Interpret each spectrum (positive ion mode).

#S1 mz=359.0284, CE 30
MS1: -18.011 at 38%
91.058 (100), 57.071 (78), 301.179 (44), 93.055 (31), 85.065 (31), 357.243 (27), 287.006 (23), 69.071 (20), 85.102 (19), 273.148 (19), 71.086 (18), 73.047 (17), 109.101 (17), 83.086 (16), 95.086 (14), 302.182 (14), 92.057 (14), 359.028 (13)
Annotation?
Fragments with one fitting formula: 109.101 C8H13+, 95.086 C7H11+, 93.055 C3H9O3+, 85.102 C6H13+, 85.065 C5H9O+, 83.086 C6H11+, 71.086 C5H11+, 69.071 C5H9+. Eluted at 13.8 min.

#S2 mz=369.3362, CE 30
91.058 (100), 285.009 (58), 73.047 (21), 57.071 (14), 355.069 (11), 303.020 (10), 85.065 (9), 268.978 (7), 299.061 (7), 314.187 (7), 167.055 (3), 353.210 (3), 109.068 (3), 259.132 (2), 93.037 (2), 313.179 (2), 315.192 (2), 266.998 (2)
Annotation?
Likely siloxane background ion. The spectrum may be mixed. Eluted at 13.8 min.

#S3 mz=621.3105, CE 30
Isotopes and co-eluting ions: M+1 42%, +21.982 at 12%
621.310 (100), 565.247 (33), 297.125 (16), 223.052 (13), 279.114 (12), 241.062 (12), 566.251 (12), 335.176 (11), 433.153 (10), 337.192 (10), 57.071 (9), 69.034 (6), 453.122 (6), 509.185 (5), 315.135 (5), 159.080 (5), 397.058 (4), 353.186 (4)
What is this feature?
Best ion formula, uncertain: C33H51O7P2+. Eluted at 13.9 min.
Structure candidates for C33H50O7P2 [M+H]+, most likely first: CC(C)(C)c1ccc(OP2OCC3(CO2)COP(=O)(Oc2ccc(C(C)(C)C)cc2C(C)(C)C)OC3)c(C(C)(C)C)c1 (0.11) | CC(C)(C)c1ccc(OP2(=O)OCC3(CO2)COP(=O)(c2ccc(C(C)(C)C)cc2C(C)(C)C)OC3)c(C(C)(C)C)c1 (in silico) (0.03) | something else (0.86)
Annotated peaks: m/z 621.310 precursor | m/z 565.247 C29H43O7P2+ loss of C4H8 | m/z 509.185 C25H35O7P2+ loss of C8H16 | m/z 433.153 C19H31O7P2+ loss of C14H20 | m/z 335.176 C12H33O6P2+ | m/z 297.125 C15H22O4P+ | m/z 279.114 C15H20O3P+ | m/z 223.052 C11H12O3P+ | m/z 159.080 C11H11O+ | m/z 69.034 C4H5O+ | m/z 57.071 C4H9+

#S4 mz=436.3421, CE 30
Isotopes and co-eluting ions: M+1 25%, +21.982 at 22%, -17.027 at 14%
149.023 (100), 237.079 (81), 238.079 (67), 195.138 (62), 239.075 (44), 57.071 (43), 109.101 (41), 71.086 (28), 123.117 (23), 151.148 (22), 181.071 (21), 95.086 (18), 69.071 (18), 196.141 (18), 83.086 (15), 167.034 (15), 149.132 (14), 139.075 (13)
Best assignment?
Best ion formula, uncertain: C26H46NO4+. Eluted at 13.9 min.
Structure candidates for C26H42O4 [M+NH4]+, most likely first: Diisononyl phthalate, CC(C)CCCCCCOC(=O)c1ccccc1C(=O)OCCCCCCC(C)C (0.26) | Dinonyl phthalate, CCCCCCCCCOC(=O)c1ccccc1C(=O)OCCCCCCCCC (0.04) | something else (0.70)
Annotated peaks: m/z 195.138 C12H19O2+ | m/z 167.034 C8H7O4+ | m/z 151.148 C11H19+ | m/z 149.132 C11H17+ | m/z 149.023 C8H5O3+ | m/z 139.075 C8H11O2+ | m/z 109.101 C8H13+ | m/z 95.086 C7H11+ | m/z 83.086 C6H11+ | m/z 71.086 C5H11+ | m/z 69.071 C5H9+ | m/z 57.071 C4H9+

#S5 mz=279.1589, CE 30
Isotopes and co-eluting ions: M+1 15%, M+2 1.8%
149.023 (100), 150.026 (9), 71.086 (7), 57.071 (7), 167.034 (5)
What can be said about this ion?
[M+H]+ of C16H22O4; best candidate, uncertain: MEHP, CCCCC(CC)COC(=O)c1ccccc1C(=O)O. Likely class: Benzene and substituted derivatives. Eluted at 13.9 min.
Structure candidates for C16H22O4 [M+H]+, most likely first: MEHP, CCCCC(CC)COC(=O)c1ccccc1C(=O)O (0.66) | Octyl hydrogen phthalate, CCCCCCCCOC(=O)c1ccccc1C(=O)O (0.04) | something else (0.30)
Annotated peaks: m/z 167.034 C8H7O4+ loss of C8H16 | m/z 149.023 C8H5O3+ loss of C8H18O | m/z 71.086 C5H11+ | m/z 57.071 C4H9+

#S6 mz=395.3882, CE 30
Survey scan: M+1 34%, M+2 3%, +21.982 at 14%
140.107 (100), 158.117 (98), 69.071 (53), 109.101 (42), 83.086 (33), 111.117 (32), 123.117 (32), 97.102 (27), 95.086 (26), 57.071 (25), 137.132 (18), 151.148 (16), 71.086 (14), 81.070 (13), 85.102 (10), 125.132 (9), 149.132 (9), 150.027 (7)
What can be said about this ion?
Best ion formula, uncertain: C26H51O2+. Eluted at 13.9 min.
Annotated peaks: m/z 151.148 C11H19+ | m/z 149.132 C11H17+ | m/z 137.132 C10H17+ | m/z 125.132 C9H17+ | m/z 111.117 C8H15+ | m/z 109.101 C8H13+ | m/z 97.102 C7H13+ | m/z 95.086 C7H11+ | m/z 85.102 C6H13+ | m/z 83.086 C6H11+ | m/z 81.070 C6H9+ | m/z 71.086 C5H11+ | m/z 69.071 C5H9+ | m/z 57.071 C4H9+

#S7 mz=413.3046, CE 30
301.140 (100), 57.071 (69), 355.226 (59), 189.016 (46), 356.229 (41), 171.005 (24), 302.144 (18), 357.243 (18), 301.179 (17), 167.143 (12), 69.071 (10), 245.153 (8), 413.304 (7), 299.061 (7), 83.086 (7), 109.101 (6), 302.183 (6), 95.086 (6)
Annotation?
Fragments with one fitting formula: 109.101 C8H13+, 95.086 C7H11+, 83.086 C6H11+, 69.071 C5H9+. The spectrum may be mixed. Eluted at 13.9 min.

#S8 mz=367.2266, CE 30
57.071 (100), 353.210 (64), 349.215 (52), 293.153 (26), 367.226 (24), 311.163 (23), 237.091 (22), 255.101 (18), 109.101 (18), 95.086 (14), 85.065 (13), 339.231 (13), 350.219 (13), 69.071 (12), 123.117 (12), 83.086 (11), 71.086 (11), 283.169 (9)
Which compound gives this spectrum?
C24H31O3+; most likely C24H30O3 as [M+H]+. No structure assigned. Eluted at 14.0 min.
Annotated peaks: m/z 367.226 precursor | m/z 339.231 C23H31O2+ loss of CO | m/z 283.169 C19H23O2+ loss of C5H8O | m/z 237.091 C16H13O2+ loss of C8H18O | m/z 109.101 C8H13+ | m/z 95.086 C7H11+ | m/z 85.065 C5H9O+ | m/z 83.086 C6H11+ | m/z 71.086 C5H11+ | m/z 69.071 C5H9+ | m/z 57.071 C4H9+

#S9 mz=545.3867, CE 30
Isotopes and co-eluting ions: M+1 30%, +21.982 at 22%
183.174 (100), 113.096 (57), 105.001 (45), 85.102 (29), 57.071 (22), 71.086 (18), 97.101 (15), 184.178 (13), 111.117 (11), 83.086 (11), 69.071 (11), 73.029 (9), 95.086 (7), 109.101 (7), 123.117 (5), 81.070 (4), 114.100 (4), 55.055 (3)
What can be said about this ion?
Ion formula C30H57O6S+; adduct and structure open. This scan alone may not settle the call. Eluted at 14.0 min.
Annotated peaks: m/z 183.174 C12H23O+ | m/z 113.096 C7H13O+ | m/z 111.117 C8H15+ | m/z 109.101 C8H13+ | m/z 105.001 C3H5O2S+ | m/z 97.101 C7H13+ | m/z 95.086 C7H11+ | m/z 85.102 C6H13+ | m/z 83.086 C6H11+ | m/z 81.070 C6H9+ | m/z 73.029 C3H5O2+ | m/z 71.086 C5H11+ | m/z 69.071 C5H9+ | m/z 57.071 C4H9+

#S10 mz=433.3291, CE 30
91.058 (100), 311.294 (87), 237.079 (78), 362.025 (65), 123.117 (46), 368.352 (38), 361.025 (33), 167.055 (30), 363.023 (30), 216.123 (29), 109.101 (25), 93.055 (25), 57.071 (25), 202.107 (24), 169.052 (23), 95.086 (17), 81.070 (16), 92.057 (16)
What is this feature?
Fragments with one fitting formula: 109.101 C8H13+, 95.086 C7H11+, 93.055 C3H9O3+, 81.070 C6H9+. The spectrum may be mixed. Eluted at 14.0 min.

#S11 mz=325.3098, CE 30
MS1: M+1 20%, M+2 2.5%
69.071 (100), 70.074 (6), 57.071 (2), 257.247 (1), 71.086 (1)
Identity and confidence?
C21H41O2+; most likely C21H40O2 as [M+H]+. No structure assigned. Likely class: Fatty Acyls. Eluted at 14.0 min.
Structure candidates for C21H40O2 [M+H]+, most likely first: 3-Methyl-3-butenyl hexadecanoate, C=C(C)CCOC(=O)CCCCCCCCCCCCCCC (0.23) | 2-methylbut-1-enyl hexadecanoate, CCCCCCCCCCCCCCCC(=O)OC=C(C)CC (0.04) | something else (0.73)
Annotated peaks: m/z 69.071 C5H9+

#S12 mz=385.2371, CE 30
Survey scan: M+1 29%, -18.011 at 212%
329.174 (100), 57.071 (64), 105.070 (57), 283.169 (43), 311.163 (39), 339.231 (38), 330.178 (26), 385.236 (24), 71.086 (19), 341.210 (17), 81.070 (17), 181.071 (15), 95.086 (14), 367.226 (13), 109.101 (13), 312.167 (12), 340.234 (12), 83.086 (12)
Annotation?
Ion formula C24H33O4+; adduct and structure open. Eluted at 14.0 min.

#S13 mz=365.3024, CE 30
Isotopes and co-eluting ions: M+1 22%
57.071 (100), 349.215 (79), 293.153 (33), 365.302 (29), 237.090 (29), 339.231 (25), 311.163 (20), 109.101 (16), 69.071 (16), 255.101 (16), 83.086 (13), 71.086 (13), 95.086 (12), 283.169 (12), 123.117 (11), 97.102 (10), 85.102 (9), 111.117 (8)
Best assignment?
Fragments with one fitting formula: 111.117 C8H15+, 109.101 C8H13+, 97.102 C7H13+, 95.086 C7H11+, 85.102 C6H13+, 83.086 C6H11+, 71.086 C5H11+, 69.071 C5H9+. Eluted at 14.0 min.

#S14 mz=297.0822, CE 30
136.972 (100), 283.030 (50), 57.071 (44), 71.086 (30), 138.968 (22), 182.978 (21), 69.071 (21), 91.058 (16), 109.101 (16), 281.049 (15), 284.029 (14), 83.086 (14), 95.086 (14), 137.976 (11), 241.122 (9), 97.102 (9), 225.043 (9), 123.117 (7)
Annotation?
Fragments with one fitting formula: 95.086 C7H11+, 83.086 C6H11+, 71.086 C5H11+, 69.071 C5H9+. Eluted at 14.0 min.

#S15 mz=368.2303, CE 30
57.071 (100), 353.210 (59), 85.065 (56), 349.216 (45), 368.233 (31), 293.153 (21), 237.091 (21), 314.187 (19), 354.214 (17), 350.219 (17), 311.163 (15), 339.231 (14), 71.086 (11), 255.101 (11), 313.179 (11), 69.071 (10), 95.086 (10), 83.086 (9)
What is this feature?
C24H31O3+; most likely C24H30O3 as [M+H]+. No structure assigned. What was isolated is the M+1 isotope of that ion. Eluted at 14.1 min.

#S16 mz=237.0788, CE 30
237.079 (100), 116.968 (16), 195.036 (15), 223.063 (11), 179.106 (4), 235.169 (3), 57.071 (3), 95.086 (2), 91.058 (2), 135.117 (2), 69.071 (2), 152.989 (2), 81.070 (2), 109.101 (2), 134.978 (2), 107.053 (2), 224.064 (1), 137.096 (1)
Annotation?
Likely siloxane background ion. This scan alone may not settle the call. Eluted at 14.1 min.

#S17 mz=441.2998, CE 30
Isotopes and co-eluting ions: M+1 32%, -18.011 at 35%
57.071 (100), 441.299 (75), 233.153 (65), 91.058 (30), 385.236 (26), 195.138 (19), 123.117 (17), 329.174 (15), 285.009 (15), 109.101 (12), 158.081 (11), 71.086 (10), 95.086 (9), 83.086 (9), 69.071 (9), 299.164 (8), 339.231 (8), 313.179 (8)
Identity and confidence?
Best ion formula, uncertain: C28H41O4+. Eluted at 14.1 min.
Annotated peaks: m/z 441.299 precursor | m/z 329.174 C20H25O4+ loss of C8H16 | m/z 299.164 C19H23O3+ loss of C9H18O | m/z 233.153 C15H21O2+ | m/z 195.138 C12H19O2+ | m/z 109.101 C8H13+ | m/z 95.086 C7H11+ | m/z 83.086 C6H11+ | m/z 71.086 C5H11+ | m/z 69.071 C5H9+ | m/z 57.071 C4H9+

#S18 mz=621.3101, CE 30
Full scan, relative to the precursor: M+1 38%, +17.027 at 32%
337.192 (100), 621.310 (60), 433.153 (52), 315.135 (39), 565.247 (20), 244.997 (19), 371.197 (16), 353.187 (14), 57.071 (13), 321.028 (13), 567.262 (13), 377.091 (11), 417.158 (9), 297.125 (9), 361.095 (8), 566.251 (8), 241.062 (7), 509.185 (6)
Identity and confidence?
Best ion formula, uncertain: C33H51O7P2+. This scan alone may not settle the call. Eluted at 14.1 min.

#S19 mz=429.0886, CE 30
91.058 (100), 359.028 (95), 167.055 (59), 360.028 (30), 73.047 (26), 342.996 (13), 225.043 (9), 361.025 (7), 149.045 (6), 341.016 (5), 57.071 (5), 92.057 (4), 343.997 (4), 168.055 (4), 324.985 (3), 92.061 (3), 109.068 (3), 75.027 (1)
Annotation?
Likely siloxane background ion. The spectrum may be mixed. Eluted at 14.1 min.

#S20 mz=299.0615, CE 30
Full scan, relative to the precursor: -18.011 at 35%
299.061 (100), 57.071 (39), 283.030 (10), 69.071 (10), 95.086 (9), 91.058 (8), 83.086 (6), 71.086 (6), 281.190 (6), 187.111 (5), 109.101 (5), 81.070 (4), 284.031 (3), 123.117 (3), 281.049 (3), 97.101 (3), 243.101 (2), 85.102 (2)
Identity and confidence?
Fragments with one fitting formula: 97.101 C7H13+, 95.086 C7H11+, 85.102 C6H13+, 83.086 C6H11+, 81.070 C6H9+, 71.086 C5H11+, 69.071 C5H9+. Eluted at 14.1 min.

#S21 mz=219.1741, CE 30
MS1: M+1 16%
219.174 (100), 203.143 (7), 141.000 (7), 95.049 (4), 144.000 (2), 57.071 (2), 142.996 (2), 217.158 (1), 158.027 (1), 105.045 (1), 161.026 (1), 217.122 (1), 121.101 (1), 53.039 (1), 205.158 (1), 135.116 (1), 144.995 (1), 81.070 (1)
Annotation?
Best ion formula, uncertain: C15H23O+. Eluted at 14.1 min.

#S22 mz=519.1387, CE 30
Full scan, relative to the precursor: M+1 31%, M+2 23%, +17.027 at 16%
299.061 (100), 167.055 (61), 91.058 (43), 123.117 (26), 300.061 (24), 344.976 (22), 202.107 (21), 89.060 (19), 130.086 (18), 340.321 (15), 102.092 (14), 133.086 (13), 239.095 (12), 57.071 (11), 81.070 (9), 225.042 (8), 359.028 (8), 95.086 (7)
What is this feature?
Likely siloxane background ion. This scan alone may not settle the call. Eluted at 14.1 min.

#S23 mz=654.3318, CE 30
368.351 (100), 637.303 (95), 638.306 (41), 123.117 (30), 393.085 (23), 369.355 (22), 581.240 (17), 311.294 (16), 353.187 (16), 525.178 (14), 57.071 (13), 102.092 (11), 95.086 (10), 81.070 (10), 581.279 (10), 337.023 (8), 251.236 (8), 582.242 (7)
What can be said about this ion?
Best ion formula, uncertain: C33H54NO8P2+. This spectrum alone may not be enough to confirm it. The spectrum may be mixed. Eluted at 14.1 min.

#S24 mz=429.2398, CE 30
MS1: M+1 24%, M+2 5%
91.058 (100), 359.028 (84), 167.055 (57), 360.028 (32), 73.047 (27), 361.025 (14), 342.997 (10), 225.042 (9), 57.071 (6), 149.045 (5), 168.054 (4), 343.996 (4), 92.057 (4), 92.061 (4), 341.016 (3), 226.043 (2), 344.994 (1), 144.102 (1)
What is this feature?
Likely siloxane background ion. Eluted at 14.1 min.

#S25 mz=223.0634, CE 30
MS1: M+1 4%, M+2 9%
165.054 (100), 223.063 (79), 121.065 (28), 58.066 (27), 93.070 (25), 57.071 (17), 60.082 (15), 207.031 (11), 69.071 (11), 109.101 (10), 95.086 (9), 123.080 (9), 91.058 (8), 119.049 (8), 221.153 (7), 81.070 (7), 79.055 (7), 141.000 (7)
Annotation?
Fragments with one fitting formula: 121.065 C8H9O+, 95.086 C7H11+, 93.070 C7H9+, 81.070 C6H9+, 79.055 C6H7+, 69.071 C5H9+. Eluted at 14.1 min.

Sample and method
Source: Cricetulus griseus
Mass spectrometer: Thermo Q Exactive Orbitrap
Material: Golgi membrane from CHO cells
Extract: acidified chloroform/methanol (1:2)
Run details: Golgi membrane sample; chromatography: Reversed phase; ACQUITY BEH C8 column (2.1 × 100 mm, 1.7 µm)
Title: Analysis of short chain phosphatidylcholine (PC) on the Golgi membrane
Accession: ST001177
